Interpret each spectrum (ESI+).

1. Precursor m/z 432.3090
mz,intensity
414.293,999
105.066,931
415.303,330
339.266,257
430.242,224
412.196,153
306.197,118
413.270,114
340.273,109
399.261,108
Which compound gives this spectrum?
Ion formula probably C26H42NO4+. A better scan would help confirm this. Some main peaks are unassigned, so the spectrum may be mixed. It comes off at 1155 s.

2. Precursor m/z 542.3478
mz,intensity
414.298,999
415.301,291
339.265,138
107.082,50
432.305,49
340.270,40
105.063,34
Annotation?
Ion formula probably C32H48NO6+. Estimated probability 0.58. It comes off at 1157 s.

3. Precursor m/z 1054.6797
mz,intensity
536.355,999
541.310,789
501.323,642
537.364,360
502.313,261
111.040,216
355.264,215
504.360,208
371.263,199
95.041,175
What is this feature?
Ion formula probably C60H96NO14+. This ion alone may not settle the call. Some main peaks are unassigned, so the spectrum may be mixed. It comes off at 1139 s.

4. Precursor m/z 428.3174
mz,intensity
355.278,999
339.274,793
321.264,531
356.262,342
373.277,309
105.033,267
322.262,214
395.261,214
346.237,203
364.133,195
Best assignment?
Ion formula probably C27H42NO3+. This ion alone may not settle the call. Some main peaks are unassigned, so the spectrum may be mixed. It comes off at 1097 s.

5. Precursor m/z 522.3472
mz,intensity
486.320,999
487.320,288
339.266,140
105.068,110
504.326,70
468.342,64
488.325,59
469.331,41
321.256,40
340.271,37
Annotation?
No annotation. It comes off at 1108 s.

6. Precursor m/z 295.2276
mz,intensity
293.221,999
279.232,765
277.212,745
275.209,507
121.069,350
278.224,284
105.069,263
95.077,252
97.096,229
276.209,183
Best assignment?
Ion formula probably C18H31O3+. Some main peaks are unassigned, so the spectrum may be mixed. It comes off at 1187 s.

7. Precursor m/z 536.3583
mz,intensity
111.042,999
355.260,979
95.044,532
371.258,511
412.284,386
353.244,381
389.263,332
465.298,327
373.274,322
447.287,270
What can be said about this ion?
Likely formula C30H46O7 ([M+NH4]+, ion C30H50NO7+). It comes off at 1180 s.

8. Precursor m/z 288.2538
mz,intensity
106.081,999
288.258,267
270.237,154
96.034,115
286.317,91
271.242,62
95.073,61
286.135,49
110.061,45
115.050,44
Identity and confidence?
Ion formula probably C16H34NO3+. Some main peaks are unassigned, so the spectrum may be mixed. It comes off at 1183 s.

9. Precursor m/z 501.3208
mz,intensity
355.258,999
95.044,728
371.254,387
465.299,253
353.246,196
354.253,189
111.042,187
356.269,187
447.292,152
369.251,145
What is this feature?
Precursor loses 2 H2O to 465.299, 3 H2O to 447.292. It comes off at 1136 s.

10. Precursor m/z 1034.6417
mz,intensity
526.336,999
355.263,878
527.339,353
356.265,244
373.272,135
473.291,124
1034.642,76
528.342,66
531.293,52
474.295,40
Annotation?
Ion formula probably C56H92NO16+. Some main peaks are unassigned, so the spectrum may be mixed. It comes off at 1087 s.

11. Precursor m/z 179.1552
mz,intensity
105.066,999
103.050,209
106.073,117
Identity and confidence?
Likely formula C11H18N2 ([M+H]+, ion C11H19N2+). Some main peaks are unassigned, so the spectrum may be mixed. It comes off at 1104 s.

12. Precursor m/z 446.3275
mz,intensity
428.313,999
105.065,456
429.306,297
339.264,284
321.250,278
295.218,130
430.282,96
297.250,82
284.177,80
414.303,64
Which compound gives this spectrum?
The ion is C27H44NO4+. It comes off at 1097 s.

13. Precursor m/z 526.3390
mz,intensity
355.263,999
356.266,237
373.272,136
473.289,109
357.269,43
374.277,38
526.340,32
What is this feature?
The ion is C28H48NO8+. Some main peaks are unassigned, so the spectrum may be mixed. It comes off at 1084 s.

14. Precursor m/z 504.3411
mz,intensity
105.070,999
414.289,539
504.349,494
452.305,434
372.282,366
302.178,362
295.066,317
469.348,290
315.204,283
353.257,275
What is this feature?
Low-mass fragments fit 105.070 C8H9+. It comes off at 1110 s.

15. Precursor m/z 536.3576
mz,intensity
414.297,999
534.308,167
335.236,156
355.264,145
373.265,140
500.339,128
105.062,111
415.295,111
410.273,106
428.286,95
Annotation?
Likely formula C30H46O7 ([M+NH4]+, ion C30H50NO7+). A better scan would help confirm this. Estimated probability 0.73. It comes off at 1128 s.
Fragment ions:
- m/z 355.264 C24H35O2+ (C6H15NO5 lost)
- m/z 500.339 C30H46NO5+ (2 H2O lost)

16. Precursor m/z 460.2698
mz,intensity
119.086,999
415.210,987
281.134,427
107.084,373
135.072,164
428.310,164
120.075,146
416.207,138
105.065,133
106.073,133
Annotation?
Low-mass fragments fit 119.086 C9H11+, 105.065 C3H9N2O2+. It comes off at 1166 s.

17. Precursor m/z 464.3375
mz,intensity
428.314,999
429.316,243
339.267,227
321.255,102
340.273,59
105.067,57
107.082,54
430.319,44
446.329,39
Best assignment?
Likely CC(CCC(=O)NCCC(=O)O)C1CCC2C3CCC4CC(O)CCC4(C)C3CC(O)C12C or a close isomer (C27H45NO5, [M+H]+). Likely class: Steroids and steroid derivatives. Estimated probability 0.74. It comes off at 1096 s.
Fragment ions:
- m/z 339.267 C24H35O+ (C3H11NO4 lost)
- m/z 428.314 C27H42NO3+ (2 H2O lost)

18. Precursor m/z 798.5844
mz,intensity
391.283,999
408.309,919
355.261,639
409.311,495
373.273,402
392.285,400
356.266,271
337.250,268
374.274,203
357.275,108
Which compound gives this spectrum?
Ion formula probably C48H80NO8+. This ion alone may not settle the call. Estimated probability 0.76. It comes off at 1098 s.
Fragment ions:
- m/z 355.261 C24H35O2+
- m/z 373.273 C24H37O3+
- m/z 391.283 C24H39O4+
- m/z 409.311 C28H41O2+

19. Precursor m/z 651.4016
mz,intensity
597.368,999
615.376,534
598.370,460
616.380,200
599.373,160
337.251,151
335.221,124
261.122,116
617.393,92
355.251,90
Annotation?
Ion formula probably C38H55N2O7+. Estimated probability 0.60. It comes off at 1078 s.
Fragment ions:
- m/z 335.221 C20H31O4+
- m/z 597.368 C38H49N2O4+ (3 H2O lost)
- m/z 615.376 C38H51N2O5+ (2 H2O lost)

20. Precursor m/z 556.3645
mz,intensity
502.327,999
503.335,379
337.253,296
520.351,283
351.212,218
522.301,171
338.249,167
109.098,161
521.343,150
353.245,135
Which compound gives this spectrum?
Ion formula probably C33H50NO6+. Likely class: Steroids and steroid derivatives. Estimated probability 0.63. It comes off at 1079 s.
Chance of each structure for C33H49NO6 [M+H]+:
- Phe-CA, CC(CCC(=O)NC(Cc1ccccc1)C(=O)O)C1CCC2C3C(O)CC4CC(O)CCC4(C)C3CC(O)C12C 10%
- CCOC(=O)c1ccc(NC(=O)CCC(C)C2CCC3C4C(O)CC5CC(O)CCC5(C)C4CC(O)C23C)cc1 8%
- CCOC(=O)c1cccc(NC(=O)CCC(C)C2CCC3C4C(O)CC5CC(O)CCC5(C)C4CC(O)C23C)c1 6%
- COC(=O)C(NC(=O)CCC(C)C1CCC2C3C(O)CC4CC(O)CCC4(C)C3CC(O)C12C)c1ccccc1 4%
- other 72%
Fragment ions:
- m/z 337.253 C24H33O+
- m/z 338.249 C23H32NO+
- m/z 502.327 C30H46O6+•
- m/z 503.335 C30H47O6+ (C3H3N lost)

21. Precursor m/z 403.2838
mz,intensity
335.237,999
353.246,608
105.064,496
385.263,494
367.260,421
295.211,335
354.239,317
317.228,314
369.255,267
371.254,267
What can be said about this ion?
Ion formula probably C25H39O4+. It comes off at 1122 s.

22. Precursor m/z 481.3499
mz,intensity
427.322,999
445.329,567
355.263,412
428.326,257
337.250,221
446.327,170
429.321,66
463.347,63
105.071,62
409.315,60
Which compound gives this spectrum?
Ion formula probably C28H49O6+. Likely class: Steroids and steroid derivatives. A better scan would help confirm this. Estimated probability 0.69. It comes off at 1142 s.
Fragment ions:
- m/z 105.071 C8H9+
- m/z 427.322 C28H43O3+ (3 H2O lost)
- m/z 429.321 C24H45O6+ (C4H4 lost)
- m/z 445.329 C28H45O4+ (2 H2O lost)

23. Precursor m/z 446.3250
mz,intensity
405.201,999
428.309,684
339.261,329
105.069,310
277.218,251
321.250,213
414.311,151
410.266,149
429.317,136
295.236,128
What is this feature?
Ion formula probably C27H44NO4+. A better scan would help confirm this. Some main peaks are unassigned, so the spectrum may be mixed. It comes off at 1134 s.

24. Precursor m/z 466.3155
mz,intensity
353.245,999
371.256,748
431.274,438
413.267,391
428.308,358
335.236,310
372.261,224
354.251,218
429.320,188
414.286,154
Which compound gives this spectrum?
The ion is C26H44NO6+. A better scan would help confirm this. It comes off at 1082 s.

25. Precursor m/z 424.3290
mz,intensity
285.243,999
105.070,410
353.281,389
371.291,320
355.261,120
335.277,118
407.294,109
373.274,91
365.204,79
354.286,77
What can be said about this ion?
Low-mass fragments fit 105.070 C8H9+. It comes off at 1151 s.

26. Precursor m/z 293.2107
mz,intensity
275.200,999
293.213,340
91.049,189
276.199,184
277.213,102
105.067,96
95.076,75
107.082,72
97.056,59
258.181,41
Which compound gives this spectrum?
Likely formula C18H28O3 ([M+H]+, ion C18H29O3+). Estimated probability 0.83. It comes off at 1182 s.
Fragment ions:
- m/z 275.200 C18H27O2+ (H2O lost)
- m/z 293.213 C18H29O3+ (precursor)

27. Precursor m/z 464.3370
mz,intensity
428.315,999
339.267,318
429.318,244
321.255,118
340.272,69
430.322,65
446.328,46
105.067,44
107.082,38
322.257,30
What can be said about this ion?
Likely CC(CCC(=O)NCCC(=O)O)C1CCC2C3CCC4CC(O)CCC4(C)C3CC(O)C12C or a close isomer (C27H45NO5, [M+H]+). Likely class: Steroids and steroid derivatives. Estimated probability 0.74. It comes off at 1169 s.
Fragment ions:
- m/z 339.267 C24H35O+ (C3H11NO4 lost)
- m/z 428.315 C27H42NO3+ (2 H2O lost)
- m/z 446.328 C27H44NO4+ (H2O lost)

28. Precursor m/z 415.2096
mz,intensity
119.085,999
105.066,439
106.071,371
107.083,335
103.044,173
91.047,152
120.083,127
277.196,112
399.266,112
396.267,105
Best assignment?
Ion formula probably C22H32NaO6+. It comes off at 1165 s.

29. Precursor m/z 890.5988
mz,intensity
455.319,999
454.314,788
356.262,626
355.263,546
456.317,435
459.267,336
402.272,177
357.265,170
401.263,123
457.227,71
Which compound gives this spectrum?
Likely formula C25H40O6 ([2M+NH4]+, ion C50H84NO12+). Likely class: Steroids and steroid derivatives. This ion alone may not settle the call. Estimated probability 0.90. It comes off at 1171 s.
Fragment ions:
- m/z 355.263 C24H35O2+
- m/z 456.317 C21H46NO9+
- m/z 457.227 C19H37O12+
- m/z 459.267 C34H35O+

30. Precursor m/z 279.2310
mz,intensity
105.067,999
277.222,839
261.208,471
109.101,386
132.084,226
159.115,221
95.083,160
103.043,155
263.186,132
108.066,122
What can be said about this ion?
Ion formula probably C18H31O2+. This ion alone may not settle the call. Some main peaks are unassigned, so the spectrum may be mixed. It comes off at 1127 s.

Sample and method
Species: Niallia circulans
Instrument: micrOTOF-Q II
Preparation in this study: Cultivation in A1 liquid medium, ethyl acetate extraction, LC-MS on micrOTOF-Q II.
Material: culture extract
Medium: A1 liquid medium
Extract: ethyl acetate
Project: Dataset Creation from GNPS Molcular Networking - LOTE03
